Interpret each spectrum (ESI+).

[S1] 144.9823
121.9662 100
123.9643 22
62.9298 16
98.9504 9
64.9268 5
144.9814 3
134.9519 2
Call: Likely inorganic or metal-containing ion. Observed at 14.3 min.

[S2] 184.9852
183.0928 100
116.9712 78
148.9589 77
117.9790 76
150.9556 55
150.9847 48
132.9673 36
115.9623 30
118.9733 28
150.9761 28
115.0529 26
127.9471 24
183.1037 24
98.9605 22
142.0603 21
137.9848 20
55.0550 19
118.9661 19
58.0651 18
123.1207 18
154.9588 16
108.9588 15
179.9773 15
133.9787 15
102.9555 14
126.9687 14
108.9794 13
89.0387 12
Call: Likely inorganic or metal-containing ion. Observed at 14.2 min.

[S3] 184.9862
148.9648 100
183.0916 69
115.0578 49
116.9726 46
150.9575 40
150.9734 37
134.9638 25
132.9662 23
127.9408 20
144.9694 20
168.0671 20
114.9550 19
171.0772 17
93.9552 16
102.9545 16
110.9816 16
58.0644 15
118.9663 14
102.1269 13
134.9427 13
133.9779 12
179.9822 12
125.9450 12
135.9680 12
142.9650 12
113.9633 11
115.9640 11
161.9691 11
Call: Likely inorganic or metal-containing ion. Observed at 14.2 min.

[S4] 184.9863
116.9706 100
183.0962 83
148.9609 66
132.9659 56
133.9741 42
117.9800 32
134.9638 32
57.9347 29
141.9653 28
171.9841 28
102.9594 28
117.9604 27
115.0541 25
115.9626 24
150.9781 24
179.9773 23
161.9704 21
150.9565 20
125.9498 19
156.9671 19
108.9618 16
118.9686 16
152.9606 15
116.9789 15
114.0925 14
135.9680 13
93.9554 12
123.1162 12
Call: Likely inorganic or metal-containing ion. Observed at 14.3 min.

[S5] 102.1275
102.1278 100 precursor
58.0653 49 C3H8N+ loss of C3H8
59.0606 21
74.0961 19 C4H12N+ loss of C2H4
46.0652 8 C2H8N+ loss of C4H8
72.0802 5 C4H10N+ loss of C2H6
59.0679 3
75.0997 3
Call: Likely Triethylamine, CCN(CC)CC (C6H15N, [M+H]+). Observed at 14.3 min.
Structure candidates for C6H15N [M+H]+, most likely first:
  0.82 Triethylamine, CCN(CC)CC
  0.18 something else

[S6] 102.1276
102.1279 100 precursor
58.0651 46 C3H8N+ loss of C3H8
74.0971 16 C4H12N+ loss of C2H4
59.0601 15
46.0651 11 C2H8N+ loss of C4H8
72.0810 4 C4H10N+ loss of C2H6
56.0465 1
Call: Likely Triethylamine, CCN(CC)CC (C6H15N, [M+H]+). Observed at 14.2 min.
Structure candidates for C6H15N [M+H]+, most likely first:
  0.82 Triethylamine, CCN(CC)CC
  0.18 something else

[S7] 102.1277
102.1281 100 precursor
58.0650 46 C3H8N+ loss of C3H8
74.0964 20 C4H12N+ loss of C2H4
59.0603 13
72.0804 6 C4H10N+ loss of C2H6
46.0649 6 C2H8N+ loss of C4H8
59.0682 2
75.1014 2
60.0630 1
44.9175 1
Call: Likely Triethylamine, CCN(CC)CC (C6H15N, [M+H]+). Class: Organonitrogen compounds. Observed at 14.3 min.
Structure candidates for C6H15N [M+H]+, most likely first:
  0.82 Triethylamine, CCN(CC)CC
  0.18 something else

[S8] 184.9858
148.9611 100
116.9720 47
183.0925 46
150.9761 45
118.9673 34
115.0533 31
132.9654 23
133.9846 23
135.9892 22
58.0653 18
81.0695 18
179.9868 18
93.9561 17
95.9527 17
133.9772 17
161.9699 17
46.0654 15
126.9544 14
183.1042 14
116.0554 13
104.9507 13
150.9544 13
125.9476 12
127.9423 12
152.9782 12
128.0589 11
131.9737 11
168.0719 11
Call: Likely inorganic or metal-containing ion. Observed at 14.3 min.

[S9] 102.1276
102.1278 100 precursor
58.0653 31 C3H8N+ loss of C3H8
74.0963 14 C4H12N+ loss of C2H4
59.0603 14
46.0651 7 C2H8N+ loss of C4H8
72.0803 4 C4H10N+ loss of C2H6
72.0875 2
47.0701 2
72.9173 1
75.0990 1
60.0616 1
73.0854 1
75.0849 1
Call: Likely Triethylamine, CCN(CC)CC (C6H15N, [M+H]+). Observed at 14.3 min.
Structure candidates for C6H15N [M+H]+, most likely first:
  0.82 Triethylamine, CCN(CC)CC
  0.18 something else

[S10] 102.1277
102.1279 100 precursor
58.0654 36 C3H8N+ loss of C3H8
74.0964 20 C4H12N+ loss of C2H4
59.0605 19
72.0805 8 C4H10N+ loss of C2H6
46.0646 7 C2H8N+ loss of C4H8
60.0628 1
73.0874 1
75.0994 1
Call: Likely Triethylamine, CCN(CC)CC (C6H15N, [M+H]+). Observed at 14.2 min.
Structure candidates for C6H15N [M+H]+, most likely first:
  0.82 Triethylamine, CCN(CC)CC
  0.18 something else

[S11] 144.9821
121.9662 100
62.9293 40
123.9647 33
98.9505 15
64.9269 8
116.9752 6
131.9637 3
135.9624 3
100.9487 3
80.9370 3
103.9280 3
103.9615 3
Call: Likely inorganic or metal-containing ion. Observed at 14.2 min.

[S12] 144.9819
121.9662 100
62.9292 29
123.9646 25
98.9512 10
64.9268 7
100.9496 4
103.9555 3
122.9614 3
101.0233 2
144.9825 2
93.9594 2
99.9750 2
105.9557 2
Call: Likely inorganic or metal-containing ion. Observed at 14.3 min.

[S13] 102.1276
102.1279 100 precursor
58.0651 64 C3H8N+ loss of C3H8
74.0963 18 C4H12N+ loss of C2H4
59.0603 16
46.0652 12 C2H8N+ loss of C4H8
72.0813 9 C4H10N+ loss of C2H6
74.0826 2
Call: Likely Triethylamine, CCN(CC)CC (C6H15N, [M+H]+). Observed at 14.2 min.
Structure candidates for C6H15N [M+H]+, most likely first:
  0.82 Triethylamine, CCN(CC)CC
  0.18 something else

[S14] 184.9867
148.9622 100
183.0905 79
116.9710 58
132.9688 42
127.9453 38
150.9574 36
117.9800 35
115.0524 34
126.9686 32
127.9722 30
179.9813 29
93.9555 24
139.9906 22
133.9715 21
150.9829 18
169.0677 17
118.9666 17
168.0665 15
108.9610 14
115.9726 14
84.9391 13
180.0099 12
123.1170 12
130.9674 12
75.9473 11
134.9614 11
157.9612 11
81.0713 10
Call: Likely inorganic or metal-containing ion. Observed at 14.3 min.

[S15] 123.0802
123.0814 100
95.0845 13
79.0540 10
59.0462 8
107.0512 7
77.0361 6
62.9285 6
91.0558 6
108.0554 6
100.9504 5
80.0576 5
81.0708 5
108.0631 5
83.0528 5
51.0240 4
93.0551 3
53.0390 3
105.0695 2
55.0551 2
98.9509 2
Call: Losses from the precursor: H2O to 105.0695, CO to 95.0845, C2H2O to 81.0708. Fragments with one fitting formula: 108.0554 C5H6N3+, 105.0695 C8H9+, 81.0708 C6H9+, 79.0540 C6H7+, 55.0551 C4H7+, 53.0390 C4H5+. Observed at 14.2 min.

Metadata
Source: Dictyotales
Acquired on: UHPLC-ESI-MS qTof
Study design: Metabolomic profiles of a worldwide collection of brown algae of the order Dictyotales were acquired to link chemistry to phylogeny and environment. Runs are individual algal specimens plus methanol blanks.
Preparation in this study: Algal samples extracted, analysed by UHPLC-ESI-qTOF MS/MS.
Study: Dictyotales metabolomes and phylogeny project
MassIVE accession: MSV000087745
